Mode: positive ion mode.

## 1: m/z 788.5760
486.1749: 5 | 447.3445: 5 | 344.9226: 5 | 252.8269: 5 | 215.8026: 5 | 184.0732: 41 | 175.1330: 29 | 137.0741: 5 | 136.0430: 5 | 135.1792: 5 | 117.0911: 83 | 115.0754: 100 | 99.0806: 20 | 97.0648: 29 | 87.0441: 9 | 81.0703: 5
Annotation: Low-mass fragments fit 99.0806 C6H11O+, 87.0441 C4H7O2+. Retention 308 s.

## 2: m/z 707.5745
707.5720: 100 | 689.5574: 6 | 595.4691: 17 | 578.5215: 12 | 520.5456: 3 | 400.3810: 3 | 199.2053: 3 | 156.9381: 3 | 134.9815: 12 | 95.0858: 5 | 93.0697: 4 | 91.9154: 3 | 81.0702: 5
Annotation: Low-mass fragments fit 95.0858 C7H11+, 93.0697 C7H9+, 81.0702 C6H9+. Retention 310 s.

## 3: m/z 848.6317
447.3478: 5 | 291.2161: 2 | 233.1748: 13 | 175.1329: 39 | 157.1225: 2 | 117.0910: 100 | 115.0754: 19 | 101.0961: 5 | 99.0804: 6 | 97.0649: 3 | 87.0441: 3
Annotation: [M+NH4]+ of C42H86O15, probably CC(O)COC(C)COC(C)COC(C)COC(C)COC(C)COC(C)COC(C)COC(C)COC(C)COC(C)COC(C)COC(C)COC(C)CO. Likely class: Organooxygen compounds. Retention 310 s.
Assigned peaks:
- m/z 447.3478 C28H47O4+
- m/z 233.1748 C12H25O4+
- m/z 175.1329 C9H19O3+
- m/z 117.0910 C6H13O2+
- m/z 115.0754 C6H11O2+
- m/z 101.0961 C6H13O+
- m/z 99.0804 C6H11O+
Ranked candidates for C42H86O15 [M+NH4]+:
- CC(O)COC(C)COC(C)COC(C)COC(C)COC(C)COC(C)COC(C)COC(C)COC(C)COC(C)COC(C)COC(C)COC(C)CO 0.78
- not listed 0.22

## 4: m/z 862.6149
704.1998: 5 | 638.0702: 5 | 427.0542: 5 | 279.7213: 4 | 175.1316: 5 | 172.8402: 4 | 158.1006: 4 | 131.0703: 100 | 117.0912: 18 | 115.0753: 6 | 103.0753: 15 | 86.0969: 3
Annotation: Ion formula probably C42H88NO16+. Retention 311 s.
Assigned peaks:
- m/z 131.0703 C6H11O3+
- m/z 117.0912 C6H13O2+
- m/z 115.0753 C6H11O2+
- m/z 103.0753 C5H11O2+
Ranked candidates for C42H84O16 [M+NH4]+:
- CC(O)COC(C)COC(C)COC(C)COC(C)COC(C)COC(C)COC(C)COC(C)COC(C)COC(C)COC(C)COC(C)COC(C)C(=O)O (in silico) 0.08
- CC(O)COC(C)COC(C)COC(C)COC(C)COC(C)COC(C)COC(C)COC(C)COC(C)COC(C)COC(C)COC(C)COCCC(=O)O 0.05
- not listed 0.87

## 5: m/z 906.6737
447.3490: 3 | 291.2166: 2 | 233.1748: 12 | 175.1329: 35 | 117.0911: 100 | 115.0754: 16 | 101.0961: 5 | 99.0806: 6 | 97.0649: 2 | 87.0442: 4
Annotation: [M+NH4]+ of C45H92O16, probably CC(O)COC(C)COC(C)COC(C)COC(C)COC(C)COC(C)COC(C)COC(C)COC(C)COC(C)COC(C)COC(C)COC(C)COC(C)CO. Likely class: Organooxygen compounds. Retention 316 s.
Assigned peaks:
- m/z 233.1748 C12H25O4+
- m/z 175.1329 C9H19O3+
- m/z 117.0911 C6H13O2+
- m/z 115.0754 C6H11O2+
- m/z 101.0961 C6H13O+
- m/z 99.0806 C6H11O+
Ranked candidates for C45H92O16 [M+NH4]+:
- CC(O)COC(C)COC(C)COC(C)COC(C)COC(C)COC(C)COC(C)COC(C)COC(C)COC(C)COC(C)COC(C)COC(C)COC(C)CO 0.77
- not listed 0.23

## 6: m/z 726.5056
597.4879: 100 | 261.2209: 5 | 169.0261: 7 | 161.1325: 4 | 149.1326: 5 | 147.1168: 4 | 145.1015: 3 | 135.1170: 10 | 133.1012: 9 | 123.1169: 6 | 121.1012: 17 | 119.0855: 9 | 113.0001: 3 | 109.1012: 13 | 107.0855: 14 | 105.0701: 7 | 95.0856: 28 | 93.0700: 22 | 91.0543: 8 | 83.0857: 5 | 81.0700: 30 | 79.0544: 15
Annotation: [M+NH4]+ of C40H69O8P; a weak lead is CCC=CCC=CCC=CCCCCCCCC(=O)OC(COC(=O)CCCCCCCC=CCC=CCCCCC)COP(=O)(O)OC or something close to it. Likely class: Glycerophospholipids. Retention 317 s.
Assigned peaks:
- m/z 261.2209 C18H29O+
- m/z 169.0261 C4H10O5P+
- m/z 161.1325 C12H17+
- m/z 149.1326 C11H17+
- m/z 135.1170 C10H15+
- m/z 133.1012 C10H13+
- m/z 123.1169 C9H15+
- m/z 121.1012 C9H13+
- m/z 119.0855 C9H11+
- m/z 109.1012 C8H13+
- m/z 107.0855 C8H11+
- m/z 105.0701 C8H9+
- m/z 95.0856 C7H11+
- m/z 93.0700 C7H9+
- m/z 91.0543 C7H7+
- m/z 83.0857 C6H11+
- m/z 81.0700 C6H9+
- m/z 79.0544 C6H7+
Ranked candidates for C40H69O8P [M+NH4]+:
- CCC=CCC=CCC=CCCCCCCCC(=O)OC(COC(=O)CCCCCCCC=CCC=CCCCCC)COP(=O)(O)OC 0.66
- CCC=CCC=CCC=CCCCCCCCCCC(=O)OC(COC(=O)CCCCCCCC=CCC=CCCC)COP(=O)(O)OC 0.04
- not listed 0.30

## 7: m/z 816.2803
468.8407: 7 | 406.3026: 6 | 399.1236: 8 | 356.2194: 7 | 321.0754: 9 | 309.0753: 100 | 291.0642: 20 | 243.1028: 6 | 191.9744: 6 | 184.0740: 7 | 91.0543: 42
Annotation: Ion formula probably C50H42NO10+. Retention 319 s.
Assigned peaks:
- m/z 399.1236 C25H19O5+
- m/z 321.0754 C19H13O5+
- m/z 309.0753 C18H13O5+
- m/z 291.0642 C18H11O4+
- m/z 243.1028 C15H15O3+
- m/z 91.0543 C7H7+
Ranked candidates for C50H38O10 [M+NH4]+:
- O=C(Cc1ccccc1)Oc1c(OC(=O)Cc2ccccc2)c(-c2ccc(O)cc2)c(OC(=O)Cc2ccccc2)c(OC(=O)Cc2ccccc2)c1-c1ccc(O)cc1 0.45
- not listed 0.55

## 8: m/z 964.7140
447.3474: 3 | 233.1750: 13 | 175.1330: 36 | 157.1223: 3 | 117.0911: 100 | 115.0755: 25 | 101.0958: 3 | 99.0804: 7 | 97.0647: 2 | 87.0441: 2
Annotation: [M+NH4]+ of C48H98O17, probably CC(O)COC(C)COC(C)COC(C)COC(C)COC(C)COC(C)COC(C)COC(C)COC(C)COC(C)COC(C)COC(C)COC(C)COC(C)COC(C)CO. Likely class: Organooxygen compounds. Retention 322 s.
Assigned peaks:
- m/z 233.1750 C12H25O4+
- m/z 175.1330 C9H19O3+
- m/z 117.0911 C6H13O2+
- m/z 115.0755 C6H11O2+
- m/z 99.0804 C6H11O+
Ranked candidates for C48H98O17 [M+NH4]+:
- CC(O)COC(C)COC(C)COC(C)COC(C)COC(C)COC(C)COC(C)COC(C)COC(C)COC(C)COC(C)COC(C)COC(C)COC(C)COC(C)CO 0.75
- not listed 0.25

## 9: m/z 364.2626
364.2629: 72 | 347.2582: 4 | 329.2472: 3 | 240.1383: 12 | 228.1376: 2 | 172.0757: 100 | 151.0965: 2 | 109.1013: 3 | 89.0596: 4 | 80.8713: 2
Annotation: C25H34NO+; most likely C25H33NO as [M+H]+. No structure assigned. Likely class: Prenol lipids. Retention 326 s.
Assigned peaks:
- m/z 364.2629 precursor
- m/z 240.1383 C16H18NO+
- m/z 172.0757 C11H10NO+
Ranked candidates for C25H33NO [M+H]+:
- CC(C)=CCCC(C)=CCCC(C)=CCc1c(C)[nH]c2ccccc2c1=O 0.46
- not listed 0.54

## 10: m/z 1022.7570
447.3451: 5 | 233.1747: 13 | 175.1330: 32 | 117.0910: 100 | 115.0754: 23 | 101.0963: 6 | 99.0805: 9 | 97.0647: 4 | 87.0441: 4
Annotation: Tentatively CC(O)COC(C)COC(C)COC(C)COC(C)COC(C)COC(C)COC(C)COC(C)COC(C)COC(C)COC(C)COC(C)COC(C)COC(C)COC(C)COC(C)CO (C51H104O18, [M+NH4]+). Retention 327 s.
Assigned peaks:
- m/z 447.3451 C28H47O4+
- m/z 233.1747 C12H25O4+
- m/z 175.1330 C9H19O3+
- m/z 117.0910 C6H13O2+
- m/z 115.0754 C6H11O2+
- m/z 101.0963 C6H13O+
- m/z 99.0805 C6H11O+
Ranked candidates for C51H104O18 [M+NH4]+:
- CC(O)COC(C)COC(C)COC(C)COC(C)COC(C)COC(C)COC(C)COC(C)COC(C)COC(C)COC(C)COC(C)COC(C)COC(C)COC(C)COC(C)CO 0.61
- not listed 0.39

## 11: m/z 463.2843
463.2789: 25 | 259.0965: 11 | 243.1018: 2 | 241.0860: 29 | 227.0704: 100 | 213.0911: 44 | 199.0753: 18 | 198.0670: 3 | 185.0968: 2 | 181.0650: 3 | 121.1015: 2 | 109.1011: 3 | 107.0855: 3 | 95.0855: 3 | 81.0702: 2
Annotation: Formula candidates: C30H39O4+ (score 0.73, explains 95%). Top candidate: [M+H]+ of C30H38O4. If C30H39O4+: main product ions: 259.0965 C15H15O4+, 241.0860 C15H13O3+, 227.0704 C14H11O3+, 213.0911 C14H13O2+, 199.0753 C13H11O2+. Retention 328 s.

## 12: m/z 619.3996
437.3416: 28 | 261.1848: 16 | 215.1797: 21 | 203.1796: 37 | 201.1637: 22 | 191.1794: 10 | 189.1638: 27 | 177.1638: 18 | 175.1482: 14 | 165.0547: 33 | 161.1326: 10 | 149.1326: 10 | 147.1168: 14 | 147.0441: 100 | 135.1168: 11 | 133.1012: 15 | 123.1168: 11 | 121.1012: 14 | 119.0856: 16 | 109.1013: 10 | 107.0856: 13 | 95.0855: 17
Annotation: [M+H]+ of C39H54O6; a weak lead is 3-O-cis-Coumaroylmaslinic acid, CC1(C)CCC2(C(=O)O)CCC3(C)C(=CCC4C5(C)CC(O)C(OC(=O)C=Cc6ccc(O)cc6)C(C)(C)C5CCC43C)C2C1 or something close to it. Likely class: Prenol lipids. Retention 328 s.
Assigned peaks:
- m/z 437.3416 C30H45O2+
- m/z 261.1848 C17H25O2+
- m/z 215.1797 C16H23+
- m/z 203.1796 C15H23+
- m/z 201.1637 C15H21+
- m/z 191.1794 C14H23+
- m/z 189.1638 C14H21+
- m/z 177.1638 C13H21+
- m/z 175.1482 C13H19+
- m/z 165.0547 C9H9O3+
- m/z 161.1326 C12H17+
- m/z 149.1326 C11H17+
- m/z 147.1168 C11H15+
- m/z 147.0441 C9H7O2+
- m/z 135.1168 C10H15+
- m/z 133.1012 C10H13+
- m/z 123.1168 C9H15+
- m/z 121.1012 C9H13+
- m/z 119.0856 C9H11+
- m/z 109.1013 C8H13+
- m/z 107.0856 C8H11+
- m/z 95.0855 C7H11+
Ranked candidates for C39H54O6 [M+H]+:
- 3-O-cis-Coumaroylmaslinic acid, CC1(C)CCC2(C(=O)O)CCC3(C)C(=CCC4C5(C)CC(O)C(OC(=O)C=Cc6ccc(O)cc6)C(C)(C)C5CCC43C)C2C1 0.17
- CC1CCC2(C(=O)O)CCC3(C)C(=CCC4C5(C)CC(O)C(OC(=O)C=Cc6ccc(O)cc6)C(C)(C)C5CCC43C)C2C1C 0.09
- not listed 0.74

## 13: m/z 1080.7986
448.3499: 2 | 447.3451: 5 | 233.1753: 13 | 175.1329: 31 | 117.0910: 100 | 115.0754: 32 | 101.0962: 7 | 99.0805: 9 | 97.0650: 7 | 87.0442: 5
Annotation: Tentatively CC(O)COC(C)COC(C)COC(C)COC(C)COC(C)COC(C)COC(C)COC(C)COC(C)COC(C)COC(C)COC(C)COC(C)COC(C)COC(C)COC(C)COC(C)CO (C54H110O19, [M+NH4]+). Likely class: Organooxygen compounds. Retention 332 s.
Assigned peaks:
- m/z 447.3451 C28H47O4+
- m/z 233.1753 C12H25O4+
- m/z 175.1329 C9H19O3+
- m/z 117.0910 C6H13O2+
- m/z 115.0754 C6H11O2+
- m/z 101.0962 C6H13O+
- m/z 99.0805 C6H11O+
- m/z 97.0650 C6H9O+
- m/z 87.0442 C4H7O2+
Ranked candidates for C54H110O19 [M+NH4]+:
- CC(O)COC(C)COC(C)COC(C)COC(C)COC(C)COC(C)COC(C)COC(C)COC(C)COC(C)COC(C)COC(C)COC(C)COC(C)COC(C)COC(C)COC(C)CO 0.63
- not listed 0.37

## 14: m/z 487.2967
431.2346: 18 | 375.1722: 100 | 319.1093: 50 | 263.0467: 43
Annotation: Tentatively CC(C)(C)c1cc2c(c(C(C)(C)C)c1)OP(=O)(O)Oc1c(cc(C(C)(C)C)cc1C(C)(C)C)C2 (C29H43O4P, [M+H]+). Likely class: Organic phosphoric acids and derivatives. Retention 333 s.
Assigned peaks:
- m/z 431.2346 C25H36O4P+ (C4H8 lost)
- m/z 375.1722 C21H28O4P+
- m/z 319.1093 C17H20O4P+
- m/z 263.0467 C13H12O4P+
Ranked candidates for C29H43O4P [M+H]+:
- CC(C)(C)c1cc2c(c(C(C)(C)C)c1)OP(=O)(O)Oc1c(cc(C(C)(C)C)cc1C(C)(C)C)C2 0.54
- CC(C)(C)c1ccc2c(C(C)(C)C)c1Cc1c(C(C)(C)C)ccc(c1C(C)(C)C)OP(=O)(O)O2 0.04
- COP1(=O)Oc2c(cc(C(C)(C)C)cc2C(C)(C)C)-c2cc(C(C)(C)C)cc(C(C)(C)C)c2O1 0.04
- CC(C)(C)c1cc2c(c(C(C)(C)C)c1)Cc1c(cc(C(C)(C)C)cc1C(C)(C)C)OP(=O)(O)O2 0.04
- not listed 0.34

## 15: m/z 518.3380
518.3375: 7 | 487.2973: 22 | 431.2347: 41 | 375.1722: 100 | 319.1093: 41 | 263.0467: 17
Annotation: Neutral losses: CH5N to 487.2973. Formula candidates: C32H44N3O3+ (score 0.25, explains 100%). Retention 333 s.

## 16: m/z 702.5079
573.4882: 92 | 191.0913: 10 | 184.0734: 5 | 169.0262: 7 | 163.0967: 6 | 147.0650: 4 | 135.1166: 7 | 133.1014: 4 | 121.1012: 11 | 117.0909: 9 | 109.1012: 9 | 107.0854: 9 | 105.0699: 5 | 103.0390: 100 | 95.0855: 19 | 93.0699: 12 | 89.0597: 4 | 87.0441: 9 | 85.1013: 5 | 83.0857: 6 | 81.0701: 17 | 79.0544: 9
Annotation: [M+NH4]+ of C38H69O8P; a weak lead is CCC=CCC=CCC=CCCCCCCCC(=O)OC(COC(=O)CCCCCCCCCCCCCCC)COP(=O)(O)OC or something close to it. Likely class: Glycerophospholipids. A better scan would help confirm this. Retention 334 s.
Assigned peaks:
- m/z 573.4882 C37H65O4+
- m/z 191.0913 C8H15O5+
- m/z 184.0734 C5H15NO4P+
- m/z 169.0262 C4H10O5P+
- m/z 163.0967 C7H15O4+
- m/z 135.1166 C10H15+
- m/z 133.1014 C10H13+
- m/z 121.1012 C9H13+
- m/z 117.0909 C6H13O2+
- m/z 109.1012 C8H13+
- m/z 107.0854 C8H11+
- m/z 105.0699 C8H9+
- m/z 103.0390 C4H7O3+
- m/z 95.0855 C7H11+
- m/z 93.0699 C7H9+
- m/z 87.0441 C4H7O2+
- m/z 85.1013 C6H13+
- m/z 83.0857 C6H11+
- m/z 81.0701 C6H9+
- m/z 79.0544 C6H7+
Ranked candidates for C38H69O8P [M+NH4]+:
- CCC=CCC=CCC=CCCCCCCCC(=O)OC(COC(=O)CCCCCCCCCCCCCCC)COP(=O)(O)OC 0.56
- CCC=CCC=CCC=CCCCCCCCC(=O)OCC(COP(=O)(O)OC)OC(=O)CCCCCCCCCCCCCCC (in silico) 0.04
- not listed 0.40

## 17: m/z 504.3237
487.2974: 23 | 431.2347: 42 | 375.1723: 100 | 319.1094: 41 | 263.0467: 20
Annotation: Tentatively CC(C)(C)c1cc2c(c(C(C)(C)C)c1)OP(=O)(O)Oc1c(cc(C(C)(C)C)cc1C(C)(C)C)C2 (C29H43O4P, [M+NH4]+). Retention 338 s.
Assigned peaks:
- m/z 487.2974 C29H44O4P+ (NH3 lost)
- m/z 431.2347 C25H36O4P+ (C4H11N lost)
- m/z 375.1723 C21H28O4P+
- m/z 319.1094 C17H20O4P+
- m/z 263.0467 C13H12O4P+
Ranked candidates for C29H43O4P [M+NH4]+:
- CC(C)(C)c1cc2c(c(C(C)(C)C)c1)OP(=O)(O)Oc1c(cc(C(C)(C)C)cc1C(C)(C)C)C2 0.63
- not listed 0.37

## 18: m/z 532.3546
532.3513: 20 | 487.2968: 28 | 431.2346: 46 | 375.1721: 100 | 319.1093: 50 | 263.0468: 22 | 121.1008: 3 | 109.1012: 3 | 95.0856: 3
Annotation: Neutral losses: C2H7N to 487.2968. Formula candidates: C31H51NO4P+ (score 0.21, explains 93%). Retention 338 s.

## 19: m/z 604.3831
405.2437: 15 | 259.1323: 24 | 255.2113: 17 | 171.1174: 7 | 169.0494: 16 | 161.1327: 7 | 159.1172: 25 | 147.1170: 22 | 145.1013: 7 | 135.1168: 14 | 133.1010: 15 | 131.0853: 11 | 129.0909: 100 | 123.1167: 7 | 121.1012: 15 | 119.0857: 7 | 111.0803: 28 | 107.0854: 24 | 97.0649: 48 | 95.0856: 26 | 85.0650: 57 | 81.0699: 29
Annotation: Tentatively Tetronomycin, C=C1OC(=O)C(C(=O)C(C)C2C(C)CCCC2C=C(CO)C2OC(C=CCC3CCC(C(C)OC)O3)CCC2C)=C1O (C34H50O8, [M+NH4]+). Retention 339 s.
Assigned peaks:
- m/z 259.1323 C16H19O3+
- m/z 255.2113 C19H27+
- m/z 171.1174 C13H15+
- m/z 169.0494 C8H9O4+
- m/z 161.1327 C12H17+
- m/z 159.1172 C12H15+
- m/z 147.1170 C11H15+
- m/z 145.1013 C11H13+
- m/z 135.1168 C10H15+
- m/z 133.1010 C10H13+
- m/z 131.0853 C10H11+
- m/z 129.0909 C7H13O2+
- m/z 123.1167 C9H15+
- m/z 121.1012 C9H13+
- m/z 119.0857 C9H11+
- m/z 111.0803 C7H11O+
- m/z 107.0854 C8H11+
- m/z 97.0649 C6H9O+
- m/z 95.0856 C7H11+
- m/z 85.0650 C5H9O+
- m/z 81.0699 C6H9+
Ranked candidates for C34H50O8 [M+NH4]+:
- Tetronomycin, C=C1OC(=O)C(C(=O)C(C)C2C(C)CCCC2C=C(CO)C2OC(C=CCC3CCC(C(C)OC)O3)CCC2C)=C1O 0.64
- not listed 0.36

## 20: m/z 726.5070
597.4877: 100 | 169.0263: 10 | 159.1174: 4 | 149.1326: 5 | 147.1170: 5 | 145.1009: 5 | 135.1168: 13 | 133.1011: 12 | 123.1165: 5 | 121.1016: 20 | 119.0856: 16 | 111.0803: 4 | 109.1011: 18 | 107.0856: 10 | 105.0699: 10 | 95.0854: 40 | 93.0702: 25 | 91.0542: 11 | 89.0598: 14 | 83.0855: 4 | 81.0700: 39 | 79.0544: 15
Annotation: [M+NH4]+ of C40H69O8P; a weak lead is CCC=CCC=CCC=CCCCCCCCC(=O)OC(COC(=O)CCCCCCCC=CCC=CCCCCC)COP(=O)(O)OC or something close to it. Likely class: Glycerophospholipids. Retention 340 s.
Assigned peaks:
- m/z 169.0263 C4H10O5P+
- m/z 149.1326 C11H17+
- m/z 147.1170 C11H15+
- m/z 145.1009 C11H13+
- m/z 135.1168 C10H15+
- m/z 133.1011 C10H13+
- m/z 123.1165 C9H15+
- m/z 121.1016 C9H13+
- m/z 119.0856 C9H11+
- m/z 111.0803 C7H11O+
- m/z 109.1011 C8H13+
- m/z 107.0856 C8H11+
- m/z 105.0699 C8H9+
- m/z 95.0854 C7H11+
- m/z 93.0702 C7H9+
- m/z 91.0542 C7H7+
- m/z 83.0855 C6H11+
- m/z 81.0700 C6H9+
- m/z 79.0544 C6H7+
Ranked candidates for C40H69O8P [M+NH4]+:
- CCC=CCC=CCC=CCCCCCCCC(=O)OC(COC(=O)CCCCCCCC=CCC=CCCCCC)COP(=O)(O)OC 0.66
- CCC=CCC=CCC=CCCCCCCCCCC(=O)OC(COC(=O)CCCCCCCC=CCC=CCCC)COP(=O)(O)OC 0.04
- not listed 0.30

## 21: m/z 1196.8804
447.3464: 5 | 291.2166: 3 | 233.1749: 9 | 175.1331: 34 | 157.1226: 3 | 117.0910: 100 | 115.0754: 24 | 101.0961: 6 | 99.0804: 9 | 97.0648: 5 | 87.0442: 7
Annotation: Tentatively CC(O)COC(C)COC(C)COC(C)COC(C)COC(C)COC(C)COC(C)COC(C)COC(C)COC(C)COC(C)COC(C)COC(C)COC(C)COC(C)COC(C)COC(C)COC(C)COC(C)CO (C60H122O21, [M+NH4]+). Retention 341 s.
Assigned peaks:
- m/z 447.3464 C28H47O4+
- m/z 233.1749 C12H25O4+
- m/z 175.1331 C9H19O3+
- m/z 117.0910 C6H13O2+
- m/z 115.0754 C6H11O2+
- m/z 101.0961 C6H13O+
- m/z 99.0804 C6H11O+
- m/z 97.0648 C6H9O+
- m/z 87.0442 C4H7O2+
Ranked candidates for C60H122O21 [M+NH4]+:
- CC(O)COC(C)COC(C)COC(C)COC(C)COC(C)COC(C)COC(C)COC(C)COC(C)COC(C)COC(C)COC(C)COC(C)COC(C)COC(C)COC(C)COC(C)COC(C)COC(C)CO 0.66
- not listed 0.34

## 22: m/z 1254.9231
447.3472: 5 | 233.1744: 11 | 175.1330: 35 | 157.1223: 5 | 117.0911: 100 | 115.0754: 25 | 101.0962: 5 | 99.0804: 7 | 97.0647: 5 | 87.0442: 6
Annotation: [M+NH4]+ of C63H128O22, probably CC(O)COC(C)COC(C)COC(C)COC(C)COC(C)COC(C)COC(C)COC(C)COC(C)COC(C)COC(C)COC(C)COC(C)COC(C)COC(C)COC(C)COC(C)COC(C)COC(C)COC(C)CO. Retention 346 s.
Assigned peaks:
- m/z 447.3472 C28H47O4+
- m/z 233.1744 C12H25O4+
- m/z 175.1330 C9H19O3+
- m/z 157.1223 C9H17O2+
- m/z 117.0911 C6H13O2+
- m/z 115.0754 C6H11O2+
- m/z 101.0962 C6H13O+
- m/z 99.0804 C6H11O+
- m/z 97.0647 C6H9O+
- m/z 87.0442 C4H7O2+
Ranked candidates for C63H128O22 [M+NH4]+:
- CC(O)COC(C)COC(C)COC(C)COC(C)COC(C)COC(C)COC(C)COC(C)COC(C)COC(C)COC(C)COC(C)COC(C)COC(C)COC(C)COC(C)COC(C)COC(C)COC(C)COC(C)CO 0.77
- not listed 0.23

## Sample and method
The study covers: Pseudomonas, Bacillus, Melon
MS platform: Q Exactive
Material: soil
Treatment: Pseudomonas 1606 and 3610 together
Dataset: bacterized plants
Tags: Bacterized plants
Accession: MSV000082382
